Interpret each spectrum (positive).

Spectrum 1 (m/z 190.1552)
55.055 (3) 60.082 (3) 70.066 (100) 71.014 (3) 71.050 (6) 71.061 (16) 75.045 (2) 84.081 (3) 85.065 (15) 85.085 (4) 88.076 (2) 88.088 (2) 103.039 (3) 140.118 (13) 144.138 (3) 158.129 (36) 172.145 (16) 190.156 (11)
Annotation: Likely formula C8H19N3O2 ([M+H]+, ion C8H20N3O2+). CE 27.5.
Peak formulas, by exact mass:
- 70.066 C4H8N+ (loss of C4H12N2O2)
- 71.050 C4H7O+ (loss of C4H13N3O)
- 71.061 C3H7N2+ (loss of C5H13NO2)
- 85.065 C5H9O+ (loss of C3H11N3O)
- 140.118 C7H14N3+ (loss of CH6O2)
- 158.129 C7H16N3O+ (loss of CH4O)
- 172.145 C8H18N3O+ (loss of H2O)
- 190.156 C8H20N3O2+ precursor

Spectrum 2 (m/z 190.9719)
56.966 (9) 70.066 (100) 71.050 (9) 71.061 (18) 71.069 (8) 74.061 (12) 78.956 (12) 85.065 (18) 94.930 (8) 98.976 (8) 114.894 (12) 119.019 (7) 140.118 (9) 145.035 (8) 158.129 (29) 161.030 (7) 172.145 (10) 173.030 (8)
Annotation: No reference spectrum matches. Formula: undetermined. CE 27.5.

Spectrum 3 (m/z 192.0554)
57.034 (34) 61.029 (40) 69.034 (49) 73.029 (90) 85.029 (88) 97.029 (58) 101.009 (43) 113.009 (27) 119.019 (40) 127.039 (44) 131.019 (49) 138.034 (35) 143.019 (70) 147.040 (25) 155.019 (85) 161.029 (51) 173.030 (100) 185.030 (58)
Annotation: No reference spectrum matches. Formula: undetermined. Fragments with one fitting formula: 97.029 C5H5O2+, 85.029 C4H5O2+. CE 27.5.

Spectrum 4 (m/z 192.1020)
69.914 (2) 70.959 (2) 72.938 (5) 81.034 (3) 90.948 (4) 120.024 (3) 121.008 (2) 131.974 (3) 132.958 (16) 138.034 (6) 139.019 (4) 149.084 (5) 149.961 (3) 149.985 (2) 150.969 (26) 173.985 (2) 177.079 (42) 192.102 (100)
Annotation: Ion formula C11H14NO2+; adduct and structure open. CE 27.5.

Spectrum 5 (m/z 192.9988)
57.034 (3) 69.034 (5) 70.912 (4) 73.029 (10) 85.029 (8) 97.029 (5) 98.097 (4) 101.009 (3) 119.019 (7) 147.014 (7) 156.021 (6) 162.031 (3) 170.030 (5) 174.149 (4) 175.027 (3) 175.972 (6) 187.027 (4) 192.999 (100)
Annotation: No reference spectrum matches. Formula: undetermined. Neutral losses: NH3 to 175.972. CE 27.5.

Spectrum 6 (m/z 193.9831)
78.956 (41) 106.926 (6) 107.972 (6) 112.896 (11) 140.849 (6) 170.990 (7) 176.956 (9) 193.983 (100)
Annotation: Reads as inorganic or metal-containing ion. CE 27.5.

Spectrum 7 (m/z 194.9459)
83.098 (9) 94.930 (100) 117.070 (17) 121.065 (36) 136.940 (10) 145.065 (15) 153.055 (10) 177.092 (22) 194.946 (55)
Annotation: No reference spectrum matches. Formula: undetermined. CE 27.5.

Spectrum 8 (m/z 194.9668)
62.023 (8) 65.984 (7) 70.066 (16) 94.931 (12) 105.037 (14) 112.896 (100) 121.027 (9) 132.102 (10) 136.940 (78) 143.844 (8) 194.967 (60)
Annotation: Reads as inorganic or metal-containing ion. CE 27.5.

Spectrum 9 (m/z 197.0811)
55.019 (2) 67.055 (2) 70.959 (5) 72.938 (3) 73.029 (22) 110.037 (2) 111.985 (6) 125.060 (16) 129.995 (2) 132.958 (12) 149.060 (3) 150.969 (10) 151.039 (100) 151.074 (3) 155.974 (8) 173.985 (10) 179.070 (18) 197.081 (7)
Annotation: Tentatively beta-Hydroxypropiovanillone, COc1cc(C(=O)CCO)ccc1O (C10H12O4, [M+H]+). Likely class: Organooxygen compounds. CE 27.5.
Peak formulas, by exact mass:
- 73.029 C3H5O2+ (loss of C7H8O2)
- 125.060 C7H9O2+ (loss of C3H4O2)
- 151.039 C8H7O3+ (loss of C2H6O)
- 179.070 C10H11O3+ (loss of H2O)
- 197.081 C10H13O4+ precursor
Possible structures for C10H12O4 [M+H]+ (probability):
- beta-Hydroxypropiovanillone, COc1cc(C(=O)CCO)ccc1O, p=0.62
- not listed, p=0.38

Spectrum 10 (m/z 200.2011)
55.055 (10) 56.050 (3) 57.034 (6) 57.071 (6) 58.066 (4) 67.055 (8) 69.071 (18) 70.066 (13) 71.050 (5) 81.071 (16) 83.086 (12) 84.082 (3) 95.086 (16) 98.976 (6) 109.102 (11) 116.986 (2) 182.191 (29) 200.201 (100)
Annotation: Likely formula C12H25NO ([M+H]+, ion C12H26NO+). CE 27.5.
Peak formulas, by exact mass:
- 55.055 C4H7+ (loss of C8H19NO)
- 56.050 C3H6N+ (loss of C9H20O)
- 57.034 C3H5O+ (loss of C9H21N)
- 57.071 C4H9+ (loss of C8H17NO)
- 58.066 C3H8N+ (loss of C9H18O)
- 67.055 C5H7+ (loss of C7H19NO)
- 69.071 C5H9+ (loss of C7H17NO)
- 70.066 C4H8N+ (loss of C8H18O)
- 71.050 C4H7O+ (loss of C8H19N)
- 81.071 C6H9+ (loss of C6H17NO)
- 83.086 C6H11+ (loss of C6H15NO)
- 84.082 C5H10N+ (loss of C7H16O)
- 95.086 C7H11+ (loss of C5H15NO)
- 109.102 C8H13+ (loss of C4H13NO)
- 182.191 C12H24N+ (loss of H2O)
- 200.201 C12H26NO+ precursor
Possible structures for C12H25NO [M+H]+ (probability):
- 2-aminododec-3-en-1-ol, CCCCCCCCC=CC(N)CO, p=0.16
- 1-aminododecan-2-one, CCCCCCCCCCC(=O)CN, p=0.08
- not listed, p=0.76

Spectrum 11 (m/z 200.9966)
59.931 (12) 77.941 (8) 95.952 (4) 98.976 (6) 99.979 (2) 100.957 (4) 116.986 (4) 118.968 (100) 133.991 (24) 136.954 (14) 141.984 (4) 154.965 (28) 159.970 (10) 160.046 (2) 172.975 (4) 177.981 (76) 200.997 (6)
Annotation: Reads as inorganic or metal-containing ion. CE 27.5.

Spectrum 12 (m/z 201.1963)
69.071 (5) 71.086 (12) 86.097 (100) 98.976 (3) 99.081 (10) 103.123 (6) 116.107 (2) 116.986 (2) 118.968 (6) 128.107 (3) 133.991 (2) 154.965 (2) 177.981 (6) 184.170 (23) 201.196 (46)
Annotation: Tentatively N-(5-aminopentyl)hexanamide, CCCCCC(=O)NCCCCCN or a related isomer (C11H24N2O, [M+H]+). This structure is predicted, not taken from a compound database. CE 27.5.
Peak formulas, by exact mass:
- 69.071 C5H9+ (loss of C6H16N2O)
- 71.086 C5H11+ (loss of C6H14N2O)
- 86.097 C5H12N+ (loss of C6H13NO)
- 99.081 C6H11O+ (loss of C5H14N2)
- 103.123 C5H15N2+ (loss of C6H10O)
- 184.170 C11H22NO+ (loss of NH3)
- 201.196 C11H25N2O+ precursor
Possible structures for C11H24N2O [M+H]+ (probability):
- N-(5-aminopentyl)hexanamide, CCCCCC(=O)NCCCCCN (in silico), p=0.55
- not listed, p=0.45

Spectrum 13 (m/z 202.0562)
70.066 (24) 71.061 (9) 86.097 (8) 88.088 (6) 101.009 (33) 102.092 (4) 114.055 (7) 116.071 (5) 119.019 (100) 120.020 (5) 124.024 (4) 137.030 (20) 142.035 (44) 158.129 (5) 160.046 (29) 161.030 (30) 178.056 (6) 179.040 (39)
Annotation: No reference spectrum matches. Formula: undetermined. Neutral losses: C2H2O to 160.046, C2H4O2 to 142.035. CE 27.5.

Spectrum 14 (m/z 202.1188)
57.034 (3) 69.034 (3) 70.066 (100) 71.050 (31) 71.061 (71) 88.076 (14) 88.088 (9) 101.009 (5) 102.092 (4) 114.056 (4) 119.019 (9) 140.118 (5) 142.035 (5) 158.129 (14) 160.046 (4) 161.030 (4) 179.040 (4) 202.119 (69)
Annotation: Tentatively 2-Oxo-5-(3,3-dimethylguanidine-1-yl)pentanoic acid, CN(C)C(N)=NCCCC(=O)C(=O)O (C8H15N3O3, [M+H]+). Likely class: Carboxylic acids and derivatives. CE 27.5.
Peak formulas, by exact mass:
- 70.066 C4H8N+ (loss of C4H8N2O3)
- 71.050 C4H7O+ (loss of C4H9N3O2)
- 71.061 C3H7N2+ (loss of C5H9NO3)
- 88.076 C4H10NO+ (loss of C4H6N2O2)
- 88.088 C3H10N3+ (loss of C5H6O3)
- 114.056 C5H8NO2+ (loss of C3H8N2O)
- 140.118 C7H14N3+ (loss of CH2O3)
- 158.129 C7H16N3O+ (loss of CO2)
- 202.119 C8H16N3O3+ precursor
Possible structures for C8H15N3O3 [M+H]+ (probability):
- 2-Oxo-5-(3,3-dimethylguanidine-1-yl)pentanoic acid, CN(C)C(N)=NCCCC(=O)C(=O)O, p=0.60
- 5-(3,3'-dimethylguanidino)-2-oxopentanoate, CN=C(NC)NCCCC(=O)C(=O)O, p=0.33
- not listed, p=0.07

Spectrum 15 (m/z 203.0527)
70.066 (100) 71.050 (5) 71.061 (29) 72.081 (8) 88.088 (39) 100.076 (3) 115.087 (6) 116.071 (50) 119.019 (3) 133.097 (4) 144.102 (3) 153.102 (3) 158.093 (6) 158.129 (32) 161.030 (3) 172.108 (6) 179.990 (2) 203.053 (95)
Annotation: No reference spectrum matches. Formula: undetermined. CE 27.5.

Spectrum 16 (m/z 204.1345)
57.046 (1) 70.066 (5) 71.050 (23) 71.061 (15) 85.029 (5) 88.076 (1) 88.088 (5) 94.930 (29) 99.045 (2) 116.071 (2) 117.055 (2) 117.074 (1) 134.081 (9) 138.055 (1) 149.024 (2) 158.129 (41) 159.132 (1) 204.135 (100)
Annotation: Likely formula C8H17N3O3 ([M+H]+, ion C8H18N3O3+). CE 27.5.
Peak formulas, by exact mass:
- 70.066 C4H8N+ (loss of C4H10N2O3)
- 71.050 C4H7O+ (loss of C4H11N3O2)
- 71.061 C3H7N2+ (loss of C5H11NO3)
- 85.029 C4H5O2+ (loss of C4H13N3O)
- 88.088 C3H10N3+ (loss of C5H8O3)
- 116.071 C5H10NO2+ (loss of C3H8N2O)
- 117.055 C5H9O3+ (loss of C3H9N3)
- 134.081 C5H12NO3+ (loss of C3H6N2)
- 158.129 C7H16N3O+ (loss of CH2O2)
- 204.135 C8H18N3O3+ precursor
Possible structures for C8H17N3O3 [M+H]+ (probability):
- CN=C(NC)NCCCC(O)C(=O)O (in silico), p=0.22
- not listed, p=0.78

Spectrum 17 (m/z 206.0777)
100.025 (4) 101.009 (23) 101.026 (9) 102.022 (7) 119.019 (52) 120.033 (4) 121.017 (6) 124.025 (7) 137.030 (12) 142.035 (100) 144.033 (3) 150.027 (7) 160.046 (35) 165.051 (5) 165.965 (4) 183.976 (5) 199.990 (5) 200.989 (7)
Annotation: Reads as magnesium adduct ion (MgC8H12N3O2+). CE 27.5.

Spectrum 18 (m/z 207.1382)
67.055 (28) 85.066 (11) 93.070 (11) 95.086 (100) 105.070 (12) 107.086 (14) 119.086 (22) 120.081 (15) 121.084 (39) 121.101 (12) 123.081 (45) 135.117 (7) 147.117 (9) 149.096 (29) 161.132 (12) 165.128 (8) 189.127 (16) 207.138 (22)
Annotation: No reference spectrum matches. Formula: undetermined. Neutral losses: H2O to 189.127, CH2O2 to 161.132. Fragments with one fitting formula: 165.128 C11H17O+, 161.132 C12H17+, 149.096 C10H13O+, 147.117 C11H15+, 135.117 C10H15+, 123.081 C8H11O+, 121.101 C9H13+, 119.086 C9H11+, 107.086 C8H11+, 105.070 C8H9+, 95.086 C7H11+, 93.070 C7H9+. CE 27.5.

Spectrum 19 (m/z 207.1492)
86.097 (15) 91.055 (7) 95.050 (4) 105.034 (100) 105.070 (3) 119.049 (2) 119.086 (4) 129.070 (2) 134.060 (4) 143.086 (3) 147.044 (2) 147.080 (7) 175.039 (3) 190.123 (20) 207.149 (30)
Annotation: Likely N-(5-aminopentyl)benzamide, NCCCCCNC(=O)c1ccccc1 (C12H18N2O, [M+H]+). Likely class: Benzene and substituted derivatives. CE 27.5.
Peak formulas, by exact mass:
- 86.097 C5H12N+ (loss of C7H7NO)
- 91.055 C7H7+ (loss of C5H12N2O)
- 95.050 C6H7O+ (loss of C6H12N2)
- 105.034 C7H5O+ benzoyl
- 119.086 C9H11+ (loss of C3H8N2O)
- 147.080 C10H11O+ (loss of C2H8N2)
- 190.123 C12H16NO+ (loss of NH3)
- 207.149 C12H19N2O+ precursor
Possible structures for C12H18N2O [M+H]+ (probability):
- N-(5-aminopentyl)benzamide, NCCCCCNC(=O)c1ccccc1, p=0.79
- not listed, p=0.21

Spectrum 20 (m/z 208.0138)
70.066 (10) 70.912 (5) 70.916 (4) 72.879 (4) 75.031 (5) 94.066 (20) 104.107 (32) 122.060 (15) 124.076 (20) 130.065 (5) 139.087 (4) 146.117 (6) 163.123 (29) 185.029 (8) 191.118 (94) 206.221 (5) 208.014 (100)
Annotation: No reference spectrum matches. Formula: undetermined. CE 27.5.

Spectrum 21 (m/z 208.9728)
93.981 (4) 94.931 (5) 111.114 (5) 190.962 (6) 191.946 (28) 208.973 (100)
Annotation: Reads as inorganic or metal-containing ion. CE 27.5.

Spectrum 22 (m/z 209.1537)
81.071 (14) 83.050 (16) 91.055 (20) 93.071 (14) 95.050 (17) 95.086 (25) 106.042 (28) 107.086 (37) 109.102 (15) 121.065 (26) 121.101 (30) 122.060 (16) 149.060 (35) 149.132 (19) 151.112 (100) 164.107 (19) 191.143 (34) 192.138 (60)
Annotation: Likely formula C13H20O2 ([M+H]+, ion C13H21O2+). CE 27.5.
Peak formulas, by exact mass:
- 81.071 C6H9+ (loss of C7H12O2)
- 83.050 C5H7O+ (loss of C8H14O)
- 91.055 C7H7+ (loss of C6H14O2)
- 93.071 C7H9+ (loss of C6H12O2)
- 95.050 C6H7O+ (loss of C7H14O)
- 95.086 C7H11+ (loss of C6H10O2)
- 106.042 C7H6O+•
- 107.086 C8H11+ (loss of C5H10O2)
- 109.102 C8H13+ (loss of C5H8O2)
- 121.065 C8H9O+ (loss of C5H12O)
- 121.101 C9H13+ (loss of C4H8O2)
- 149.132 C11H17+ (loss of C2H4O2)
- 151.112 C10H15O+ (loss of C3H6O)
- 191.143 C13H19O+ (loss of H2O)

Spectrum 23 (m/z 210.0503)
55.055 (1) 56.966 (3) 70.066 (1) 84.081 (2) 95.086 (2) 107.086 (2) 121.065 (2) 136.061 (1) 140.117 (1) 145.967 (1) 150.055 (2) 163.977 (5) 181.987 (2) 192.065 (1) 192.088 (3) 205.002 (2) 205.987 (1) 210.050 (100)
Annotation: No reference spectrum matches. Formula: undetermined. CE 27.5.

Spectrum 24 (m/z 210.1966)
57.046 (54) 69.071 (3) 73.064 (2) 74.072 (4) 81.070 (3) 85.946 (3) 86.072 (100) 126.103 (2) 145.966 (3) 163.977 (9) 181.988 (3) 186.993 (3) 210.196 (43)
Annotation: Ion formula probably C12H24N3+. CE 27.5.
Peak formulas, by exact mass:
- 57.046 C2H5N2+ (loss of C10H19N)
- 86.072 C3H8N3+ (loss of C9H16)
- 210.196 C12H24N3+ precursor

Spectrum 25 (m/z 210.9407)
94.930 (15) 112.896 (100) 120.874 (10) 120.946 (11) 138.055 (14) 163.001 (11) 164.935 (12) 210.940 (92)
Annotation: Reads as inorganic or metal-containing ion. CE 27.5.

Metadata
Organism listed for the study: Sagittaria trifolia
Mass spectrometer: Q Exactive
Study: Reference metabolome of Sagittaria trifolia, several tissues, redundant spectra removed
